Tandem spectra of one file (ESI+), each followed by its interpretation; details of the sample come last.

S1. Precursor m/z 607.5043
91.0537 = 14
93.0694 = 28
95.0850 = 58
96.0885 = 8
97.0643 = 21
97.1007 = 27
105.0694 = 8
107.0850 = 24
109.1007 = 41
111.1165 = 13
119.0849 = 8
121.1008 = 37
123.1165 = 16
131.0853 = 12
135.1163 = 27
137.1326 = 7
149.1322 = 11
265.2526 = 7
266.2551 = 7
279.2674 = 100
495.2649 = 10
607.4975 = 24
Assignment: Best ion formula, uncertain: C41H67O3+. Observed at 54.8 min.
Peak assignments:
91.0537: C7H7+
93.0694: C7H9+
95.0850: C7H11+
97.0643: C6H9O+
97.1007: C7H13+
105.0694: C8H9+
107.0850: C8H11+
109.1007: C8H13+
111.1165: C8H15+
119.0849: C9H11+
121.1008: C9H13+
123.1165: C9H15+
131.0853: C10H11+
135.1163: C10H15+
137.1326: C10H17+
149.1322: C11H17+
265.2526: C18H33O+
279.2674: C19H35O+

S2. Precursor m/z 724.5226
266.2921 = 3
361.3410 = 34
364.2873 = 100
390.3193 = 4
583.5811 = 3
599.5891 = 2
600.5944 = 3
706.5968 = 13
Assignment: A weak lead: PE 36:3, C41H76NO8P, [M+H-H2O]+. This scan alone may not settle the call. Estimated probability 0.67. Observed at 55.0 min.

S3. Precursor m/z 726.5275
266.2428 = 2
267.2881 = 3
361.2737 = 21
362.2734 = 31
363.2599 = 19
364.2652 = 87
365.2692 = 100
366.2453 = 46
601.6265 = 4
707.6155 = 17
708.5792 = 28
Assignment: Best ion formula, uncertain: C41H75NO7P+. What was isolated is the M+2 isotope of that ion. Estimated probability 0.51. Observed at 55.4 min.

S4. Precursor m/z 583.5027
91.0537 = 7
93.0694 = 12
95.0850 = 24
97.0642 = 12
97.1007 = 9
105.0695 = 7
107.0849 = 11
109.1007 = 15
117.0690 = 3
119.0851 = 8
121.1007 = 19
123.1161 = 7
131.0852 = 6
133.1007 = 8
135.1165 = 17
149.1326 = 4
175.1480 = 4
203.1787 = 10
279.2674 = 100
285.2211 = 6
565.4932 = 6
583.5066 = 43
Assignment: Best ion formula, uncertain: C39H67O3+. Estimated probability 0.51. Observed at 55.4 min.
Peak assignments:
91.0537: C7H7+
93.0694: C7H9+
95.0850: C7H11+
97.0642: C6H9O+
97.1007: C7H13+
105.0695: C8H9+
107.0849: C8H11+
109.1007: C8H13+
119.0851: C9H11+
121.1007: C9H13+
123.1161: C9H15+
131.0852: C10H11+
133.1007: C10H13+
135.1165: C10H15+
203.1787: C15H23+
279.2674: C19H35O+
285.2211: C20H29O+
583.5066: precursor

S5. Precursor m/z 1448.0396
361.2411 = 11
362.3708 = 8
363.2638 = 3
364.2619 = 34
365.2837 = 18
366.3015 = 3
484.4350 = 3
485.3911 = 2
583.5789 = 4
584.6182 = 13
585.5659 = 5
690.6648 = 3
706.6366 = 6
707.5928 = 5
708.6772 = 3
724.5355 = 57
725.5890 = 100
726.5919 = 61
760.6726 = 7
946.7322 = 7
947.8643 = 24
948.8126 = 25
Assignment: Ion formula C82H149N2O14P2+; adduct and structure open. Another ion of the same compound would help confirm this. Some main peaks are unassigned, so the spectrum may be mixed. Observed at 55.4 min.

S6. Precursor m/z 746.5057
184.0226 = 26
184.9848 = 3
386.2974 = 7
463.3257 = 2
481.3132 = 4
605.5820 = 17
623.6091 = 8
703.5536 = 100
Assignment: Best ion formula, uncertain: C41H74NNaO7P+. This scan alone may not settle the call. Some main peaks are unassigned, so the spectrum may be mixed. Observed at 55.5 min.

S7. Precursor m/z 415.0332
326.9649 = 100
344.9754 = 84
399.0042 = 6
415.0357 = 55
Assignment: Reads as inorganic or metal-containing ion. Estimated probability 0.80. Observed at 55.6 min.

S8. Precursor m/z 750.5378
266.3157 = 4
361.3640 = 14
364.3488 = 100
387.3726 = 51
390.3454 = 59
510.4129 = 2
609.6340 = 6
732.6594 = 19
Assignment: Ion formula C43H77NO7P+; adduct and structure open. This scan alone may not settle the call. Some main peaks are unassigned, so the spectrum may be mixed. Observed at 55.8 min.

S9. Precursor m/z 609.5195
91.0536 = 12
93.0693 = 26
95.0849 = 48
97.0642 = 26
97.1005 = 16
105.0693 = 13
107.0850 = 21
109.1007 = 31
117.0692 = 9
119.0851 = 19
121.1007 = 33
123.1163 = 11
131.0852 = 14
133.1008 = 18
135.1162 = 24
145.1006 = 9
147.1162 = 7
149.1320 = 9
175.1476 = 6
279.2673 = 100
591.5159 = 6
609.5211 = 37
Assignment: Tentative formulas, best first: C41H69O3+ 0.79. Top candidate: [M+H]+ of C41H68O3. Under C41H69O3+: assigned ions: 279.2673 C19H35O+, 175.1476 C13H19+, 149.1320 C11H17+, 147.1162 C11H15+, 145.1006 C11H13+, 135.1162 C10H15+, 133.1008 C10H13+, 131.0852 C10H11+, 123.1163 C9H15+, 121.1007 C9H13+, 119.0851 C9H11+, 117.0692 C9H9+, 109.1007 C8H13+, 107.0850 C8H11+, 105.0693 C8H9+, 97.1005 C7H13+, 97.0642 C6H9O+, 95.0849 C7H11+, 93.0693 C7H9+, 91.0536 C7H7+. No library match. Observed at 55.8 min.

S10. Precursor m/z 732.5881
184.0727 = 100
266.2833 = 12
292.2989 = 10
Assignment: Likely the lipid PC O-33:1 (C41H82NO7P, [M+H]+). Estimated probability 0.72. Observed at 55.9 min.
Peak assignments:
184.0727: C5H15NO4P+
266.2833: C18H36N+
292.2989: C20H38N+

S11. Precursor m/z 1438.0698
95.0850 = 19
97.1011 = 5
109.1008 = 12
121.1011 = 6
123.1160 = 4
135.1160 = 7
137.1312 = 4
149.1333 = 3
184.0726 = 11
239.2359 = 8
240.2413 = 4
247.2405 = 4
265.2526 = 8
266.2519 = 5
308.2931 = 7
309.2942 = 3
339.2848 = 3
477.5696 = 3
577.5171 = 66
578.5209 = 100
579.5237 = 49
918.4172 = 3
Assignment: By mass alone: 135.1160 C10H15+, 121.1011 C9H13+, 109.1008 C8H13+, 97.1011 C7H13+, 95.0850 C7H11+. No confident formula. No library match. Observed at 56.3 min.

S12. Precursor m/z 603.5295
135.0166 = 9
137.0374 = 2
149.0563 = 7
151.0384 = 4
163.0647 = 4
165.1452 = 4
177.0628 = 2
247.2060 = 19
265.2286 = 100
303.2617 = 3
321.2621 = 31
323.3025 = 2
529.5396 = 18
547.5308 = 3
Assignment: Ion formula C39H71O4+; adduct and structure open. This scan alone may not settle the call. Observed at 56.4 min.

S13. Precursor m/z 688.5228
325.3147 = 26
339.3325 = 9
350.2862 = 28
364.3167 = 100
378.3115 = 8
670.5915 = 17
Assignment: Ion formula C38H75NO7P+; adduct and structure open. This scan alone may not settle the call. Some main peaks are unassigned, so the spectrum may be mixed. Observed at 56.5 min.

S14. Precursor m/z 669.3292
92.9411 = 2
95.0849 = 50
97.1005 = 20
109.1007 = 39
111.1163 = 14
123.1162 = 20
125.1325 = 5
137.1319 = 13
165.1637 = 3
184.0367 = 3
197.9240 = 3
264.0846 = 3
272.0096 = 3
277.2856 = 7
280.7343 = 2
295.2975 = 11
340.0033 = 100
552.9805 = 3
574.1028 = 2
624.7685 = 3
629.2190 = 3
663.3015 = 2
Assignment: By mass alone: 137.1319 C10H17+, 125.1325 C9H17+, 123.1162 C9H15+, 111.1163 C8H15+, 109.1007 C8H13+, 97.1005 C7H13+, 95.0849 C7H11+. No confident formula. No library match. Observed at 56.6 min.

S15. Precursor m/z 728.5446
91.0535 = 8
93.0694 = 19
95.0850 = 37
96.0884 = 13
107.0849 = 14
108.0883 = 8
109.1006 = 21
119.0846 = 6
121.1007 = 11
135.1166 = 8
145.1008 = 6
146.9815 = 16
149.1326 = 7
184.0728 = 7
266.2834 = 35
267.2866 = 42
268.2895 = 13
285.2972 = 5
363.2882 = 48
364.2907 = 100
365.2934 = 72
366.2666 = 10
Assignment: By mass alone: 149.1326 C11H17+, 145.1008 C11H13+, 135.1166 C10H15+, 121.1007 C9H13+, 119.0846 C9H11+, 109.1006 C8H13+, 107.0849 C8H11+, 95.0850 C7H11+, 93.0694 C7H9+, 91.0535 C7H7+. No confident formula. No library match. Observed at 56.6 min.

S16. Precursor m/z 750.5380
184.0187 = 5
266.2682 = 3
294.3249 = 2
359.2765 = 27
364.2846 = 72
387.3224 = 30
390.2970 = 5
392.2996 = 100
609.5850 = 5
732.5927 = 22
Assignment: Best ion formula, uncertain: C43H77NO7P+. This scan alone may not settle the call. Observed at 56.8 min.

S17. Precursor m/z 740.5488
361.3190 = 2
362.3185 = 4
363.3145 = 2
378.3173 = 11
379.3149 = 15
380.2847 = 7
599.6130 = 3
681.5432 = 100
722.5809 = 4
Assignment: Ion C40H80NNaO7P+, likely [M+Na]+ of C40H80NO7P; structure open. Class: Glycerophospholipids. This scan alone may not settle the call. Estimated probability 0.82. Observed at 56.9 min.

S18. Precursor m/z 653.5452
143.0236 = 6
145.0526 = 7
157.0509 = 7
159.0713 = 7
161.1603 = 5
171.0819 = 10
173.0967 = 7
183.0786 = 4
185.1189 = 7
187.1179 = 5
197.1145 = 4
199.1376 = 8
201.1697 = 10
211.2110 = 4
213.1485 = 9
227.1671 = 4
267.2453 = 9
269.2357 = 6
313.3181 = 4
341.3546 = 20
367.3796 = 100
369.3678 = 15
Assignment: Ion formula C43H73O4+; adduct and structure open. This scan alone may not settle the call. Observed at 57.1 min.

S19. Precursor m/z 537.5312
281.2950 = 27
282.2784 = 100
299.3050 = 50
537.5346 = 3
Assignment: [M+H]+ of C34H68N2O2; probably N-[2-(hexadecanoylamino)ethyl]hexadecanamide, CCCCCCCCCCCCCCCC(=O)NCCNC(=O)CCCCCCCCCCCCCCC or a near isomer. Class: Fatty Acyls. Estimated probability 0.73. Observed at 57.4 min.
Peak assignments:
281.2950: C18H37N2+
282.2784: C18H36NO+
299.3050: C18H39N2O+
537.5346: precursor
Candidates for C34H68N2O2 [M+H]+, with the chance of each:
0.73 N-[2-(hexadecanoylamino)ethyl]hexadecanamide, CCCCCCCCCCCCCCCC(=O)NCCNC(=O)CCCCCCCCCCCCCCC
0.04 2-hexyl-N-[2-(2-hexyldecanoylamino)ethyl]decanamide, CCCCCCCCC(CCCCCC)C(=O)NCCNC(=O)C(CCCCCC)CCCCCCCC
0.23 other

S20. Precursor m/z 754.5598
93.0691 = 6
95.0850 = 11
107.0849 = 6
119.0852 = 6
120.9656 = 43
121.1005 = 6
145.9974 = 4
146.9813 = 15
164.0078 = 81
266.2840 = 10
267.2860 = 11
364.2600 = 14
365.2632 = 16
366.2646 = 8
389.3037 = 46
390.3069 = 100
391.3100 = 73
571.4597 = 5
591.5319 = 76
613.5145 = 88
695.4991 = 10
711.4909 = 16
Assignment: By mass alone: 121.1005 C9H13+, 119.0852 C9H11+, 107.0849 C8H11+, 95.0850 C7H11+, 93.0691 C7H9+. No confident formula. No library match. Observed at 57.5 min.

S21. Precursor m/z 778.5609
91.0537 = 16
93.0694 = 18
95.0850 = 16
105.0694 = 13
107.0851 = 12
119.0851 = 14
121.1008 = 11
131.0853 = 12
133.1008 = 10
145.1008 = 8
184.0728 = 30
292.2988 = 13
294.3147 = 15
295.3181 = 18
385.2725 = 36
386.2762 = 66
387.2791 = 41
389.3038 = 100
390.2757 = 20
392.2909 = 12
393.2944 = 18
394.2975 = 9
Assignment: By mass alone: 145.1008 C11H13+, 133.1008 C10H13+, 131.0853 C10H11+, 121.1008 C9H13+, 119.0851 C9H11+, 107.0851 C8H11+, 105.0694 C8H9+, 95.0850 C7H11+, 93.0694 C7H9+, 91.0537 C7H7+. No confident formula. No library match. Observed at 57.6 min.

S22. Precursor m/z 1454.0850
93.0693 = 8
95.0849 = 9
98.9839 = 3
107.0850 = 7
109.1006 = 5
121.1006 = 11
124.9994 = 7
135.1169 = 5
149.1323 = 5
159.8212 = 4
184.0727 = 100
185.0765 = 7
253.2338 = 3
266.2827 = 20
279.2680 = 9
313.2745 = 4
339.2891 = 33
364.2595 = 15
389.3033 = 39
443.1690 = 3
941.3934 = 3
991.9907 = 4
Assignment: By mass alone: 135.1169 C10H15+, 121.1006 C9H13+, 109.1006 C8H13+, 107.0850 C8H11+, 95.0849 C7H11+, 93.0693 C7H9+. No confident formula. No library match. Observed at 57.7 min.

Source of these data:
Organism: Homo sapiens
Acquired on: LTQ Orbitrap Velos
This injection: method: lipidomics, positive mode; treatment: MERS-CoV delta16 mutant infection; material: Calu-3 2B4 cells; time: 3 hours
Dataset: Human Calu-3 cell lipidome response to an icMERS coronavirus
